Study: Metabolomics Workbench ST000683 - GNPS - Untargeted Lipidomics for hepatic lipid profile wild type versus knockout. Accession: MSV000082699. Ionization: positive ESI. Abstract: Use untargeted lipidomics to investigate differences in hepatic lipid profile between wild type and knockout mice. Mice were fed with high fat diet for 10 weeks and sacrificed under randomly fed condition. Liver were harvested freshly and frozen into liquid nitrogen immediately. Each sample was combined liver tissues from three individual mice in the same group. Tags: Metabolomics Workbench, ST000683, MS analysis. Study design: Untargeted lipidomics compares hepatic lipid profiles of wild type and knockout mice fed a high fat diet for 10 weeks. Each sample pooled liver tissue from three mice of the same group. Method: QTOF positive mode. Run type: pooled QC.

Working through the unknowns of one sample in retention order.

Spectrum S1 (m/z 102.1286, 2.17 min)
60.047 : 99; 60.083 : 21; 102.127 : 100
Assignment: Ion formula probably C6H16N+.

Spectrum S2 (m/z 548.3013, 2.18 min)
119.086 : 64 C9H11+; 133.065 : 21 C9H9O+; 135.081 : 4; 235.148 : 7 C18H19+
243.102 : 5 C15H15O3+; 261.112 : 3; 263.128 : 34 C15H19O4+; 307.118 : 12 C16H19O6+
397.202 : 33 C24H29O5+ loss of C9H13NO; 411.181 : 20 C24H27O6+ loss of C9H15N; 531.274 : 100 C33H39O6+ loss of NH3; 548.300 : 32 precursor
Assignment: Ion C33H42NO6+, likely [M+NH4]+ of C33H38O6; structure open. Estimated probability 0.90.

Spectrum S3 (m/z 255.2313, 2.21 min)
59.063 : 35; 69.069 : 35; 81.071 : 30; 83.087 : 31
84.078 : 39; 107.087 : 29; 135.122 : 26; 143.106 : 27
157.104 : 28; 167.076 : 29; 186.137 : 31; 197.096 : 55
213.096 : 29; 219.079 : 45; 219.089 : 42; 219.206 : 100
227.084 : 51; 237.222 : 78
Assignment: Ion formula probably C16H31O2+.

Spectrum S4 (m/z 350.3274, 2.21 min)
89.060 : 22; 133.087 : 8; 151.096 : 100 C6H15O4+ loss of C13H29N; 333.301 : 43 C19H41O4+ loss of NH3
350.324 : 40 precursor
Assignment: [M+NH4]+ of C19H40O4; a weak lead is 2-[2-(2-tridecoxyethoxy)ethoxy]ethanol, CCCCCCCCCCCCCOCCOCCOCCO or something close to it. Likely class: Organooxygen compounds. Estimated probability 0.51.
Ranked candidates for C19H40O4 [M+NH4]+: 0.51 2-[2-(2-tridecoxyethoxy)ethoxy]ethanol, CCCCCCCCCCCCCOCCOCCOCCO; 0.49 something else

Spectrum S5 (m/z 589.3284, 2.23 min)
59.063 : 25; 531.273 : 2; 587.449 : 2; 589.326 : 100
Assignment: Ion formula probably C35H45N2O6+. Another ion of the same compound would help confirm this.

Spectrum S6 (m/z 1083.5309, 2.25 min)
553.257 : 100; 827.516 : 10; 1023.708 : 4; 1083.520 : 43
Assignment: Ion formula probably C66H76NaO12+. Another ion of the same compound would help confirm this. Much of the strong signal is not assigned to this ion.

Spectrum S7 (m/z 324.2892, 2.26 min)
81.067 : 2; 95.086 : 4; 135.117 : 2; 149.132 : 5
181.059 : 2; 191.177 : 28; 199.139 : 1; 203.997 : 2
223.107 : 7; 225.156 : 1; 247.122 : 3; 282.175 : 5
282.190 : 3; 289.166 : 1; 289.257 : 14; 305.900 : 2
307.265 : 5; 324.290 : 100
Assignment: Ion formula C20H38NO2+; adduct and structure open. This scan alone may not settle the call.

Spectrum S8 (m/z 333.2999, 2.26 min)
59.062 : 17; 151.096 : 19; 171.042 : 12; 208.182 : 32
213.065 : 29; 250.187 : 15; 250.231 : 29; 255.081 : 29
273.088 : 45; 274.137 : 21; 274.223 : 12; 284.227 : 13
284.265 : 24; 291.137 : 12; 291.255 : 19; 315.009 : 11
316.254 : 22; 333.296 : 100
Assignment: Neutral losses: C3H6 to 291.255.

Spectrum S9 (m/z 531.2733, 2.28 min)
117.069 : 1; 119.086 : 35 C9H11+; 133.064 : 7 C9H9O+; 235.150 : 2
237.161 : 1; 243.101 : 1; 263.128 : 5 C15H19O4+; 274.272 : 1
307.121 : 2; 342.308 : 2; 397.199 : 6 C24H29O5+ loss of C9H10O; 411.181 : 6 C24H27O6+ loss of C9H12
437.191 : 1; 471.301 : 2; 472.284 : 5; 472.309 : 8
529.567 : 2; 531.274 : 100 precursor
Assignment: Ion formula probably C33H39O6+. Another ion of the same compound would help confirm this. Estimated probability 0.60.

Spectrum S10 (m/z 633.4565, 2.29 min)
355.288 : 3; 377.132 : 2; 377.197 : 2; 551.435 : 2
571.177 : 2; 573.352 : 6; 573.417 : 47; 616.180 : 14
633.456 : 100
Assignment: Ion formula probably C32H66NaO10+. Another ion of the same compound would help confirm this.

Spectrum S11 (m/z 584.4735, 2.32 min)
89.060 : 4 C4H9O2+; 133.086 : 7 C6H13O3+; 177.112 : 4 C8H17O4+; 184.072 : 2
221.141 : 1; 283.175 : 1; 327.203 : 1 C14H31O8+; 371.228 : 32 C16H35O9+
508.368 : 2; 525.377 : 5; 526.378 : 22; 554.334 : 1
567.448 : 5 C30H63O9+ loss of NH3; 584.474 : 100 precursor
Assignment: [M+NH4]+ of C30H62O9; a weak lead is CCCCCCCCCCCCCCOCCOCCOCCOCCOCCOCCOCCOCCO or something close to it. Likely class: Organooxygen compounds. Estimated probability 0.51.
Ranked candidates for C30H62O9 [M+NH4]+: 0.39 CCCCCCCCCCCCCCOCCOCCOCCOCCOCCOCCOCCOCCO; 0.05 CCCCCCCCCCCCC(C)OCCOCCOCCOCCOCCOCCOCCOCCO (in silico); 0.56 something else

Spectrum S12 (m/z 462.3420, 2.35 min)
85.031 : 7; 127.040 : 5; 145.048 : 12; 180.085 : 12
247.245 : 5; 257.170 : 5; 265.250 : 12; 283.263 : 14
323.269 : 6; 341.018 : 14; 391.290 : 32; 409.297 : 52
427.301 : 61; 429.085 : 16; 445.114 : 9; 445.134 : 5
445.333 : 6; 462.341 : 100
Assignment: Ion formula probably C24H48NO7+. This scan alone may not settle the call.

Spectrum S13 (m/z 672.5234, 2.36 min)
89.060 : 1 C4H9O2+; 133.086 : 3 C6H13O3+; 177.111 : 2 C8H17O4+; 184.073 : 1
265.169 : 1; 415.247 : 1; 459.282 : 13 C20H43O11+; 465.219 : 1
465.241 : 2; 489.354 : 3; 546.344 : 1; 568.312 : 1
568.332 : 1; 613.348 : 2; 614.184 : 4; 655.500 : 5 C34H71O11+ loss of NH3
670.389 : 1; 672.526 : 100 precursor
Assignment: Ion C34H74NO11+, likely [M+NH4]+ of C34H70O11; structure open. Likely class: Organooxygen compounds. This scan alone may not settle the call. Estimated probability 0.74.
Ranked candidates for C34H70O11 [M+NH4]+: 0.33 CCCCCCCCCCCCCCOCCOCCOCCOCCOCCOCCOCCOCCOCCOCCO; 0.67 something else

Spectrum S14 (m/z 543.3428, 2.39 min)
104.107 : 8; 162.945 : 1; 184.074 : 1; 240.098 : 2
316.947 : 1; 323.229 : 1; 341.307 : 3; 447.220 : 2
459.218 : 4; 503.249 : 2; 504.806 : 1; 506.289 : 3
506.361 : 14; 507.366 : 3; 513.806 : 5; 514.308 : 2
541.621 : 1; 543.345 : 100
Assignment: Low-mass fragments fit 104.107 C5H14NO+. Possible markers: 104.107 (choline).

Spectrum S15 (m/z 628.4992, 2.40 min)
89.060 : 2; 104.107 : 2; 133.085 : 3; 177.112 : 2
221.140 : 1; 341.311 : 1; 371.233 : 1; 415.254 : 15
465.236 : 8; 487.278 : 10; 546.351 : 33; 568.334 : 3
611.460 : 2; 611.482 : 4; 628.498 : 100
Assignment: Ion formula probably C32H70NO10+.

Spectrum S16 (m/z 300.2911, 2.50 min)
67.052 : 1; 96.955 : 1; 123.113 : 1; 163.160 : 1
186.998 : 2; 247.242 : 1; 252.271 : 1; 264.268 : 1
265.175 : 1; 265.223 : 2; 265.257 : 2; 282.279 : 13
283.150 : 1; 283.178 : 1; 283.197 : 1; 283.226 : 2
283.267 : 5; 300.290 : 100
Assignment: Ion C18H38NO2+, likely [M+H]+ of C18H37NO2; structure open.

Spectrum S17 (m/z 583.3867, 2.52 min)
184.073 : 5; 219.174 : 100 C15H23O+; 507.367 : 3; 524.371 : 9
525.375 : 62; 583.388 : 64 precursor
Assignment: Ion formula probably C33H51N4O5+. Estimated probability 0.57.
Ranked candidates for C33H47N3O5 [M+NH4]+: 0.46 CC(C)(C)c1cc(Cn2c(=O)[nH]c(=O)n(Cc3cc(C(C)(C)C)c(O)c(C(C)(C)C)c3)c2=O)cc(C(C)(C)C)c1O; 0.54 something else

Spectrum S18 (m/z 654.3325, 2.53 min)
337.025 : 4; 393.088 : 4 C15H23O8P2+; 525.181 : 12 C25H35O8P2+ loss of C8H19N; 581.243 : 35 C29H43O8P2+ loss of C4H11N
637.305 : 100 C33H51O8P2+ loss of NH3; 654.331 : 15 precursor
Assignment: Tentatively CC(C)(C)c1ccc(OP2(=O)OCC3(CO2)COP(=O)(Oc2ccc(C(C)(C)C)cc2C(C)(C)C)OC3)c(C(C)(C)C)c1 (C33H50O8P2, [M+NH4]+). Estimated probability 0.63.
Ranked candidates for C33H50O8P2 [M+NH4]+: 0.63 CC(C)(C)c1ccc(OP2(=O)OCC3(CO2)COP(=O)(Oc2ccc(C(C)(C)C)cc2C(C)(C)C)OC3)c(C(C)(C)C)c1; 0.37 something else

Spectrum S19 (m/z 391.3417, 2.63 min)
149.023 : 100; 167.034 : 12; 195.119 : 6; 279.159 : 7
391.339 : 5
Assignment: Ion formula probably C22H47O5+. This scan alone may not settle the call.

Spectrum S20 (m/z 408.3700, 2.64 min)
89.060 : 14; 133.086 : 17; 151.096 : 4; 177.112 : 6
195.123 : 100 C8H19O5+; 391.342 : 78 C22H47O5+ loss of NH3; 408.369 : 62 precursor
Assignment: [M+NH4]+ of C22H46O5; a weak lead is 2-[2-[2-(2-tetradecoxyethoxy)ethoxy]ethoxy]ethanol, CCCCCCCCCCCCCCOCCOCCOCCOCCO or something close to it. Likely class: Organooxygen compounds. Estimated probability 0.51.
Ranked candidates for C22H46O5 [M+NH4]+: 0.51 2-[2-[2-(2-tetradecoxyethoxy)ethoxy]ethoxy]ethanol, CCCCCCCCCCCCCCOCCOCCOCCOCCO; 0.49 something else

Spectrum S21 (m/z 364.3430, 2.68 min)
89.060 : 20; 133.085 : 6; 151.096 : 100 C6H15O4+; 347.318 : 40 C20H43O4+ loss of NH3
364.342 : 38 precursor
Assignment: [M+NH4]+ of C20H42O4; a weak lead is 2-[2-(2-tetradecoxyethoxy)ethoxy]ethanol, CCCCCCCCCCCCCCOCCOCCOCCO or something close to it. Likely class: Organooxygen compounds. Estimated probability 0.58.
Ranked candidates for C20H42O4 [M+NH4]+: 0.58 2-[2-(2-tetradecoxyethoxy)ethoxy]ethanol, CCCCCCCCCCCCCCOCCOCCOCCO; 0.42 something else

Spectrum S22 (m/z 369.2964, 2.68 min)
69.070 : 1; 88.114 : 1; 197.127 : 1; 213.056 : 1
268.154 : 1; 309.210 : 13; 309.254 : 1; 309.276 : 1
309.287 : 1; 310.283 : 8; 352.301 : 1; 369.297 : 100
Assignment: Ion formula C20H42NaO4+; adduct and structure open. Another ion of the same compound would help confirm this.

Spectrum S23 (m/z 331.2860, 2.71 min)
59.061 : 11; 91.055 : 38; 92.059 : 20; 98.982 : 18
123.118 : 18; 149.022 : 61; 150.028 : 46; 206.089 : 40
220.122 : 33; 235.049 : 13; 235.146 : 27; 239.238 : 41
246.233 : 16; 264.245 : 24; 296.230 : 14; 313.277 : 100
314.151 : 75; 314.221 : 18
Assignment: Ion formula C19H39O4+; adduct and structure open.

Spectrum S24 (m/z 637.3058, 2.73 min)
337.024 : 4; 393.088 : 4 C15H23O8P2+; 469.120 : 3 C21H27O8P2+ loss of C12H24; 525.181 : 15 C25H35O8P2+ loss of C8H16
581.244 : 50 C29H43O8P2+ loss of C4H8; 637.307 : 100 precursor
Assignment: Ion formula probably C33H51O8P2+. Another ion of the same compound would help confirm this. Estimated probability 0.76.

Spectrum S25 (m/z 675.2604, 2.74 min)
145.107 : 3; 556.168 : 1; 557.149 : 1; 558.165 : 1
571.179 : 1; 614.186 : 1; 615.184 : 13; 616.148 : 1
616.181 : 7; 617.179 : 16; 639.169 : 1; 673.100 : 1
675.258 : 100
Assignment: Ion formula probably C33H50KO8P2+. Another ion of the same compound would help confirm this.
